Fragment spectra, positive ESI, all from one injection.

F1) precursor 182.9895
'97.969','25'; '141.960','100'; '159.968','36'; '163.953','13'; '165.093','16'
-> Reads as inorganic or metal-containing ion. This scan alone may not settle the call. Elutes at 59 s.

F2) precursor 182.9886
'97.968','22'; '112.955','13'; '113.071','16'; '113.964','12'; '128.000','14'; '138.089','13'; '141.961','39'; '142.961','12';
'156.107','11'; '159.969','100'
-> Reads as inorganic or metal-containing ion. Elutes at 60 s.

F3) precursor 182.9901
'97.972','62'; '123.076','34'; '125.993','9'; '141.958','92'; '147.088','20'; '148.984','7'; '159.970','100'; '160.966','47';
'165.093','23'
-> Reads as inorganic or metal-containing ion. This scan alone may not settle the call. Elutes at 61 s.

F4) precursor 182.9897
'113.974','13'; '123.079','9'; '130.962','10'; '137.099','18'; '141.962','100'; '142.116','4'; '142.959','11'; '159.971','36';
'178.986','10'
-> Tentative composition C9H4NaOS+. This scan alone may not settle the call. Some main peaks are unassigned, so the spectrum may be mixed. Elutes at 62 s.

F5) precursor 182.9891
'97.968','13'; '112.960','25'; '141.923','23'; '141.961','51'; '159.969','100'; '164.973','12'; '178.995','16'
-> Tentative composition C9H4NaOS+. This scan alone may not settle the call. Some main peaks are unassigned, so the spectrum may be mixed. Elutes at 63 s.

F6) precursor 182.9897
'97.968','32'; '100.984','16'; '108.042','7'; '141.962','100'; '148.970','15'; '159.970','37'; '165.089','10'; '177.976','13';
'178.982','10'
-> Tentative composition C9H4NaOS+. This scan alone may not settle the call. Some main peaks are unassigned, so the spectrum may be mixed. Elutes at 63 s.

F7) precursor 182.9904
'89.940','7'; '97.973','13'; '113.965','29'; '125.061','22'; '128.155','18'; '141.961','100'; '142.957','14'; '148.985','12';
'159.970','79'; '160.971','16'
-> Reads as inorganic or metal-containing ion. Elutes at 64 s.

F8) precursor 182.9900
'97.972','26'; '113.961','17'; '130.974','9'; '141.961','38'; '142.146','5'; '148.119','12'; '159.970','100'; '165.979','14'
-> Reads as inorganic or metal-containing ion. Elutes at 95 s.

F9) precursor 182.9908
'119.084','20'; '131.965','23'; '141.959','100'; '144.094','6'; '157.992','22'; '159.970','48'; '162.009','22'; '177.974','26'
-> Reads as inorganic or metal-containing ion. This scan alone may not settle the call. Elutes at 129 s.

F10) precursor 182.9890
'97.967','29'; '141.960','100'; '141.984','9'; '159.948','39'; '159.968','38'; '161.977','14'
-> Probably not a sample metabolite as such: iron adduct ion, FeC5H7N2O2+. Elutes at 135 s.

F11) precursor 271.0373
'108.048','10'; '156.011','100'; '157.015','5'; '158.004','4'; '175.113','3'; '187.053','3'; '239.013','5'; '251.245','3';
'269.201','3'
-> Tentatively sulfamethizole, Cc1nnc(NS(=O)(=O)c2ccc(N)cc2)s1 (C9H10N4O2S2, [M+H]+). Elutes at 138 s.
Candidates for C9H10N4O2S2 [M+H]+, with the chance of each: sulfamethizole, Cc1nnc(NS(=O)(=O)c2ccc(N)cc2)s1 (69%); not listed (31%)
Annotated peaks: 156.011: C6H6NO2S+

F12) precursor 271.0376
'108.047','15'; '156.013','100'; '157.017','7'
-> [M+H]+ of C9H10N4O2S2, probably sulfamethizole, Cc1nnc(NS(=O)(=O)c2ccc(N)cc2)s1. Elutes at 141 s.
Candidates for C9H10N4O2S2 [M+H]+, with the chance of each: sulfamethizole, Cc1nnc(NS(=O)(=O)c2ccc(N)cc2)s1 (72%); not listed (28%)
Annotated peaks: 156.013: C6H6NO2S+

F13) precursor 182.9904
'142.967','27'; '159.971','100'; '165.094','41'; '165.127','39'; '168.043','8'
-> Reads as inorganic or metal-containing ion. This scan alone may not settle the call. Elutes at 176 s.

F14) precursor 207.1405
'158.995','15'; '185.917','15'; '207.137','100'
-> Tentative composition C13H19O2+. This ion alone may not settle the call. Elutes at 233 s.

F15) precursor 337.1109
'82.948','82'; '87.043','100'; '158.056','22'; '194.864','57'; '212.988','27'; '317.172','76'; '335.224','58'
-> Tentative composition C18H18NaO5+. This ion alone may not settle the call. Elutes at 316 s.

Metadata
Sample origin: Homo sapiens
Instrument: maXis
Preparation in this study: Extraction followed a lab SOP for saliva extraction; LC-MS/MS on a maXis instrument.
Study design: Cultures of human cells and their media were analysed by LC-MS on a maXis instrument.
Material: cell culture
Method: maXis
Dataset: Human cell cultures
Keywords: cell cultures, media
MassIVE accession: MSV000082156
